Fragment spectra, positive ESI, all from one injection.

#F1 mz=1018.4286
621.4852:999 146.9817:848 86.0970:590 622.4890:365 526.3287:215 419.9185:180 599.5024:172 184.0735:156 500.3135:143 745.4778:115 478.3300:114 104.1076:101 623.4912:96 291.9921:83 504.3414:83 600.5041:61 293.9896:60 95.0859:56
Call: Fragments with one fitting formula: 104.1076 C5H14NO+, 95.0859 C7H11+, 86.0970 C5H12N+. It comes off at 3925 s.

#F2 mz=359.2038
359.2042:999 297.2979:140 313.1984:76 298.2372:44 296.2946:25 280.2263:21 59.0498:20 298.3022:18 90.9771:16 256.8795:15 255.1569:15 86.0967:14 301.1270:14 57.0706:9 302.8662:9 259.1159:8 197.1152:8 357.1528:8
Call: Neutral losses: CH2O2 to 313.1984. Fragments with one fitting formula: 86.0967 C5H12N+, 59.0498 C3H7O+, 57.0706 C4H9+. It comes off at 3926 s.

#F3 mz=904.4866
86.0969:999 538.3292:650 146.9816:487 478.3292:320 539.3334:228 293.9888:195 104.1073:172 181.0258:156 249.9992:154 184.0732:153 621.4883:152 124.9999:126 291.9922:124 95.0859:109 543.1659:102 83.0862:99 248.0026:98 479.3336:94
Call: Fragments with one fitting formula: 104.1073 C5H14NO+, 95.0859 C7H11+, 86.0969 C5H12N+, 83.0862 C6H11+. It comes off at 3933 s.

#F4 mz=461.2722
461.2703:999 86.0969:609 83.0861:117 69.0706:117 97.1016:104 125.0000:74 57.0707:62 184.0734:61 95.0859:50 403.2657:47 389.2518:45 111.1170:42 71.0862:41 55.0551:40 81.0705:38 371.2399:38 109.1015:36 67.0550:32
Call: Fragments with one fitting formula: 111.1170 C8H15+, 109.1015 C8H13+, 97.1016 C7H13+, 95.0859 C7H11+, 86.0969 C5H12N+, 83.0861 C6H11+, 81.0705 C6H9+, 71.0862 C5H11+, 69.0706 C5H9+, 67.0550 C5H7+. It comes off at 3934 s.

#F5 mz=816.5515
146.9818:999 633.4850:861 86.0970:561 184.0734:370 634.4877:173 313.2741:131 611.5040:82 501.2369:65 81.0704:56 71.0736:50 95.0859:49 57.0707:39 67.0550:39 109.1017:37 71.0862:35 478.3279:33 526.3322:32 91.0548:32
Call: Ion C45H80NNaO8P+, likely [M+Na]+ of C45H80NO8P; structure open. Class: Glycerophospholipids. Confidence 0.89. It comes off at 3942 s.
Assigned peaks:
- 633.4850: C33H71NaO7P+
- 313.2741: C19H37O3+
- 146.9818: C2H5NaO4P+
- 95.0859: C7H11+
- 86.0970: C5H12N+
- 81.0704: C6H9+

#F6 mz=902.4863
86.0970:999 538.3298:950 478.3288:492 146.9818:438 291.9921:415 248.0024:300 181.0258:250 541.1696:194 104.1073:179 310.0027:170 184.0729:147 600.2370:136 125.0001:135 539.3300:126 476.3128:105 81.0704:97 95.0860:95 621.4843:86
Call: Fragments with one fitting formula: 104.1073 C5H14NO+, 95.0860 C7H11+, 86.0970 C5H12N+, 81.0704 C6H9+. It comes off at 3945 s.

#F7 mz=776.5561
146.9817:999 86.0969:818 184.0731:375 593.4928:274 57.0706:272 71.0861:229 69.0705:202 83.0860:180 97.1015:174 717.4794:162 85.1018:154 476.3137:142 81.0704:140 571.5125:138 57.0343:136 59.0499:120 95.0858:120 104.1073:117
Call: Fragments with one fitting formula: 104.1073 C5H14NO+, 97.1015 C7H13+, 95.0858 C7H11+, 86.0969 C5H12N+, 85.1018 C6H13+, 83.0860 C6H11+, 81.0704 C6H9+, 71.0861 C5H11+, 69.0705 C5H9+. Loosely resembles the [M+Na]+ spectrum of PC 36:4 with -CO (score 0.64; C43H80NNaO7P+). It comes off at 3962 s.

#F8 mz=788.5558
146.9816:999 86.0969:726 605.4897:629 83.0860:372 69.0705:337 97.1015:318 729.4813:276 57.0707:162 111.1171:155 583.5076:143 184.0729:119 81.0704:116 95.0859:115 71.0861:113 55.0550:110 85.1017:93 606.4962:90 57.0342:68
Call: A weak lead: PC O-36:5, C44H80NO7P, [M+Na]+. A better scan would help confirm this. Confidence 0.69. It comes off at 3966 s.
Assigned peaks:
- 583.5076: C37H68NaO3+
- 146.9816: C2H5NaO4P+
- 111.1171: C8H15+
- 97.1015: C7H13+
- 95.0859: C7H11+
- 86.0969: C5H12N+
- 85.1017: C6H13+
- 83.0860: C6H11+
- 81.0704: C6H9+
- 71.0861: C5H11+
- 69.0705: C5H9+
- 57.0707: C4H9+
- 57.0342: C3H5O+
- 55.0550: C4H7+

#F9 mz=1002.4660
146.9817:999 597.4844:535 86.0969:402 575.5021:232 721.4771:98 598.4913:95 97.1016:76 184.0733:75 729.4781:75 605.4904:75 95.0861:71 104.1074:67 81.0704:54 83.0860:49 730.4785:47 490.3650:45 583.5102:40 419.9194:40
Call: Fragments with one fitting formula: 104.1074 C5H14NO+, 97.1016 C7H13+, 95.0861 C7H11+, 86.0969 C5H12N+, 81.0704 C6H9+. It comes off at 3975 s.

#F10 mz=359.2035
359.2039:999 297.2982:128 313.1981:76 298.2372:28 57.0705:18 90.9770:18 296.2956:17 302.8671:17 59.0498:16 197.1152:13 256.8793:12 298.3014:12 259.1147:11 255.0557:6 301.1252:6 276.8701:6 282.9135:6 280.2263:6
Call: Neutral losses: CH2O2 to 313.1981. Fragments with one fitting formula: 59.0498 C3H7O+, 57.0705 C4H9+. It comes off at 3993 s.

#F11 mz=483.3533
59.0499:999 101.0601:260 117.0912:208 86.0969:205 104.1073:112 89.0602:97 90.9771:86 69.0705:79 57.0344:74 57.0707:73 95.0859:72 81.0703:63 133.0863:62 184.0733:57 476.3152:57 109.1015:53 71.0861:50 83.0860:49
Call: Fragments with one fitting formula: 133.0863 C6H13O3+, 117.0912 C6H13O2+, 109.1015 C8H13+, 104.1073 C5H14NO+, 101.0601 C5H9O2+, 95.0859 C7H11+, 89.0602 C4H9O2+, 86.0969 C5H12N+, 81.0703 C6H9+, 71.0861 C5H11+, 69.0705 C5H9+. It comes off at 3995 s.

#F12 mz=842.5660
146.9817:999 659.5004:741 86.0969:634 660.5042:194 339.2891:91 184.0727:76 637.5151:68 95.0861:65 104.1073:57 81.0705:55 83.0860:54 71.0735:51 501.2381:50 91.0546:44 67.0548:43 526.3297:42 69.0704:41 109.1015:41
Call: Best ion formula, uncertain: C47H82NNaO8P+. It comes off at 4008 s.
Assigned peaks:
- 659.5004: C35H73NaO7P+
- 501.2381: C26H39NaO6P+
- 339.2891: C19H40NaO3+
- 146.9817: C2H5NaO4P+
- 109.1015: C8H13+
- 104.1073: C5H14NO+
- 95.0861: C7H11+
- 91.0546: C7H7+
- 86.0969: C5H12N+
- 83.0860: C6H11+
- 81.0705: C6H9+
- 69.0704: C5H9+
- 67.0548: C5H7+

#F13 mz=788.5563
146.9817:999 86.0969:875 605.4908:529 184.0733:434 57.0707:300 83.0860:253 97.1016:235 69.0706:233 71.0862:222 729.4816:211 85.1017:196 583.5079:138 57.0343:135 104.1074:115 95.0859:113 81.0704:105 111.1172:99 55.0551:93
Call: Probably PC O-36:5, C44H80NO7P, as [M+Na]+. Confidence 0.77. It comes off at 4014 s.
Assigned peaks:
- 583.5079: C37H68NaO3+
- 146.9817: C2H5NaO4P+
- 111.1172: C8H15+
- 104.1074: C5H14NO+
- 97.1016: C7H13+
- 95.0859: C7H11+
- 86.0969: C5H12N+
- 85.1017: C6H13+
- 83.0860: C6H11+
- 81.0704: C6H9+
- 71.0862: C5H11+
- 69.0706: C5H9+
- 57.0707: C4H9+
- 57.0343: C3H5O+
- 55.0551: C4H7+

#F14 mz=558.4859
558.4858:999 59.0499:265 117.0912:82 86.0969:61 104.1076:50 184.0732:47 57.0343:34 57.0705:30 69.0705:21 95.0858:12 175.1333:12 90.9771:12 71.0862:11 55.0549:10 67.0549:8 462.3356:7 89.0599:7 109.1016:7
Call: Fragments with one fitting formula: 117.0912 C6H13O2+, 104.1076 C5H14NO+, 86.0969 C5H12N+, 69.0705 C5H9+, 57.0705 C4H9+. It comes off at 4023 s.

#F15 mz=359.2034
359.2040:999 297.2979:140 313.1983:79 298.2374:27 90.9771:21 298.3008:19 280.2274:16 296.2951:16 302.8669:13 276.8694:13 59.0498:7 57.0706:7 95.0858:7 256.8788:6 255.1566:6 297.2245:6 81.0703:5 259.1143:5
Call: Neutral losses: CH2O2 to 313.1983. Fragments with one fitting formula: 59.0498 C3H7O+. It comes off at 4031 s.

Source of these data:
Organism: Bathymodiolus childressi
MS platform: Q Exactive
Preparation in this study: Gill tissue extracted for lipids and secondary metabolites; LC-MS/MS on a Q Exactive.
Run details: material: gill tissue
Data set: Bathymodiolus comp
